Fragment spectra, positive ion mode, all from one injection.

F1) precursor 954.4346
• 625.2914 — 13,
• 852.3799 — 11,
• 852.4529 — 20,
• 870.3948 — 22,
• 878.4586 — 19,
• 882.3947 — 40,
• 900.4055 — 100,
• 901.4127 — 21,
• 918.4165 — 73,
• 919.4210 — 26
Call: Mass differences fit 2 H2O to 918.4165, 3 H2O to 900.4055. Formula: undetermined. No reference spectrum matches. RT = 298 s

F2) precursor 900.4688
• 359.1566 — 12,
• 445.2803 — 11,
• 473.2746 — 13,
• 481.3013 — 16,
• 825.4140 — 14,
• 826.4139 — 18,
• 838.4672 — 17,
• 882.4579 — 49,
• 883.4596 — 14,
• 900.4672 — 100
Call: Mass differences fit H2O to 882.4579. Formula: undetermined. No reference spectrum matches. RT = 315 s

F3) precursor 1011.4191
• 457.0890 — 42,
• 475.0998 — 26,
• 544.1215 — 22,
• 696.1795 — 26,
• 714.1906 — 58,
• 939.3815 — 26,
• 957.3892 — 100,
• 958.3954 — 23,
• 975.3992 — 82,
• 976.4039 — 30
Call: Mass differences fit 2 H2O to 975.3992, 3 H2O to 957.3892. Formula: undetermined. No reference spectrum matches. RT = 341 s

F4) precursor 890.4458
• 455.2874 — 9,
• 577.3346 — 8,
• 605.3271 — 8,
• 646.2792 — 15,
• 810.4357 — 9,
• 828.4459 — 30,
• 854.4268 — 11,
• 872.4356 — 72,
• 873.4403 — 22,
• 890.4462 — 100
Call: Mass differences fit H2O to 872.4356, 2 H2O to 854.4268. Formula: undetermined. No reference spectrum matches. RT = 314 s

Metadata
Organism: Pseudomonas sp. GV021
MS platform: Q Exactive
Preparation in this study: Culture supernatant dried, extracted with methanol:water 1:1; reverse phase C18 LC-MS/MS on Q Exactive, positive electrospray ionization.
Material: culture supernatant
Strain: Pseudomonas sp. GV021
Method: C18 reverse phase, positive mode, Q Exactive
Medium: R2A
Extract: methanol-water (1:1)
Project: Populus trees 153 microbial isolates
